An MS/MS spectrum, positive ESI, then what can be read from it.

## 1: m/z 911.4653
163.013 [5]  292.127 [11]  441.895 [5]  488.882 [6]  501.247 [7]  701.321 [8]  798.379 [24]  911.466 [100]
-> Tentatively CCC(C)C(NC(=O)C1CCCN1C(=O)CNC(=O)C1CCCN1C(=O)C(Cc1ccccc1)NC(=O)C1CCCN1C(=O)C(Cc1ccc(O)cc1)NC(=O)C(N)C(C)C)C(=O)O or a related isomer (C46H64N8O10, [M+Na]+). Class: Carboxylic acids and derivatives. This scan alone may not settle the call. It comes off at 3.1 min.
Candidates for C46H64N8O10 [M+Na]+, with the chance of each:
  0.52 CCC(C)C(NC(=O)C1CCCN1C(=O)CNC(=O)C1CCCN1C(=O)C(Cc1ccccc1)NC(=O)C1CCCN1C(=O)C(Cc1ccc(O)cc1)NC(=O)C(N)C(C)C)C(=O)O
  0.48 not listed

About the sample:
Organisms in the study include: Pseudomonas, Bacillus
Mass spectrometer: Q Exactive
Time: 48 hours
Data set: Pseud Bac timecourse
